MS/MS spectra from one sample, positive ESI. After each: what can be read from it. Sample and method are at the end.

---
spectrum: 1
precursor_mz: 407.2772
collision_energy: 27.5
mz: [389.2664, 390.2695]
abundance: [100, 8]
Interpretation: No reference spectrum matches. Ranked ion formulas (unconfirmed): C22H40NaO5+ (63% of fragment height). Precursor loses H2O to 389.2664.

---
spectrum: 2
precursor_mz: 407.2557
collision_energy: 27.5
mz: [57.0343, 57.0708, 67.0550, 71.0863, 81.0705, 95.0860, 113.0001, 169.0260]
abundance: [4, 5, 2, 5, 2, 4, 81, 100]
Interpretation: C20H40O6P+; most likely C20H39O6P as [M+H]+. No structure assigned. Likely class: Glycerophospholipids.
Assigned peaks: 57.0343: C3H5O+; 57.0708: C4H9+; 71.0863: C5H11+; 113.0001: CH6O4P+; 169.0260: C4H10O5P+
Candidates, with the chance of each: CCCCCCCCCCCCCCCC(=O)OCC1COP(=O)(OC)O1 as [M+H]+ (in silico), p=0.16; CCCCCCCCCCCCCCCC(=O)OCC(O)COP(=O)(O)OC as [M+H-H2O]+, p=0.09; other, p=0.75

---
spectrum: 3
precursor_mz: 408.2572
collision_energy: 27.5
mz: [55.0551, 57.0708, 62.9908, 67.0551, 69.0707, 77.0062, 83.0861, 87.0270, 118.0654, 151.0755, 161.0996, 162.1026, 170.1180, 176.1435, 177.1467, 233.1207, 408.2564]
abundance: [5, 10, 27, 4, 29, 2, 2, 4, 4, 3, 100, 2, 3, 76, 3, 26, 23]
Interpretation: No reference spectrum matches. Ranked ion formulas (unconfirmed): C23H38NO3S+ (55% of fragment height). Top candidate: [M+H]+ of C23H37NO3S. Assuming C23H38NO3S+: fragment formulas: 233.1207 C11H21O3S+, 176.1435 C12H18N+, 161.0996 C8H17OS+, 118.0654 C8H8N+, 69.0707 C5H9+, 67.0551 C5H7+, 62.9908 CH3OS+, 57.0708 C4H9+, 55.0551 C4H7+.

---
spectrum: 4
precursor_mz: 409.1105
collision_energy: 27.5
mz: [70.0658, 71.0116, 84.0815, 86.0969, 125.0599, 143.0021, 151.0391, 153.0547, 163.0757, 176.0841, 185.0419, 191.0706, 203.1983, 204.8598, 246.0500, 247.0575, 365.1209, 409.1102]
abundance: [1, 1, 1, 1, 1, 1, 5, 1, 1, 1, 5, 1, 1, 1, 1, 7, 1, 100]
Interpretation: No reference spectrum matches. No confident formula. Precursor loses C6H10O5 to 247.0575. Fragments with one fitting formula: 153.0547 C8H9O3+, 125.0599 C7H9O2+, 86.0969 C5H12N+.

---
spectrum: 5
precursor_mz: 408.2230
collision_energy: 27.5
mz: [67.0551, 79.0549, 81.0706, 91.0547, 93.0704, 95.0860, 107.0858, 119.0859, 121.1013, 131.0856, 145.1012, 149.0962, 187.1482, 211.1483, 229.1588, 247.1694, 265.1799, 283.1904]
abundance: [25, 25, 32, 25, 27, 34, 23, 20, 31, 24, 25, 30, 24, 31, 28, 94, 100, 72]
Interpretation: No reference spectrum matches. Ranked ion formulas (unconfirmed): C18H34NO9+ (86% of fragment height). Top candidate: [M+NH4]+ of C18H30O9. Assuming C18H34NO9+: assigned ions: 283.1904 C16H27O4+, 265.1799 C16H25O3+, 247.1694 C16H23O2+, 229.1588 C16H21O+, 211.1483 C16H19+, 187.1482 C14H19+, 149.0962 C10H13O+, 145.1012 C11H13+, 131.0856 C10H11+, 121.1013 C9H13+, 119.0859 C9H11+, 107.0858 C8H11+, 95.0860 C7H11+, 93.0704 C7H9+, 91.0547 C7H7+, 81.0706 C6H9+, 79.0549 C6H7+, 67.0551 C5H7+.

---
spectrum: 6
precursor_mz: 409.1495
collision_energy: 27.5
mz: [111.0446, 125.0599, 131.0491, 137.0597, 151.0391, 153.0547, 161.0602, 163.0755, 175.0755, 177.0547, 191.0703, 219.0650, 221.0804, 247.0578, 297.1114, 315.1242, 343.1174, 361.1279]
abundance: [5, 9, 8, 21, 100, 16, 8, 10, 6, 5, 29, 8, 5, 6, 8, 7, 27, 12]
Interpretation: C20H25O9+; most likely C20H24O9 as [M+H]+. No structure assigned.
Assigned peaks: 111.0446: C6H7O2+; 125.0599: C7H9O2+; 131.0491: C9H7O+; 137.0597: C8H9O2+; 151.0391: C8H7O3+; 153.0547: C8H9O3+; 161.0602: C10H9O2+; 163.0755: C10H11O2+; 175.0755: C11H11O2+; 177.0547: C10H9O3+; 191.0703: C11H11O3+; 219.0650: C12H11O4+; 221.0804: C12H13O4+; 343.1174: C19H19O6+; 361.1279: C19H21O7+

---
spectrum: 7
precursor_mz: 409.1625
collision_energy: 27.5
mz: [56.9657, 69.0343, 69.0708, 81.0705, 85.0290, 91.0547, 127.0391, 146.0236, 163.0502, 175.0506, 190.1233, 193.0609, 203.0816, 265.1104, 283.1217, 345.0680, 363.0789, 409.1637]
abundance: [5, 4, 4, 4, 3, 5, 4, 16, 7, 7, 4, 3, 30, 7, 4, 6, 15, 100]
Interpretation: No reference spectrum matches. No confident formula. Fragments with one fitting formula: 127.0391 C6H7O3+, 91.0547 C7H7+, 81.0705 C6H9+.

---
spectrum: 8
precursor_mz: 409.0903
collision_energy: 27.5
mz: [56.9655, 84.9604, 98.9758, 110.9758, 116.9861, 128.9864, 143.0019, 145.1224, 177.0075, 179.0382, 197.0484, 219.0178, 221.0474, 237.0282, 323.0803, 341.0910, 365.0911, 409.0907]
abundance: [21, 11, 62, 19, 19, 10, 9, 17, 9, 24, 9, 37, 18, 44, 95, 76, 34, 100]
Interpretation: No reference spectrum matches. No confident formula. Fragments with one fitting formula: 145.1224 C8H17O2+.

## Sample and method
Species named by the depositors: Rostellularia procumbens
Acquired on: Q Exactive
Title: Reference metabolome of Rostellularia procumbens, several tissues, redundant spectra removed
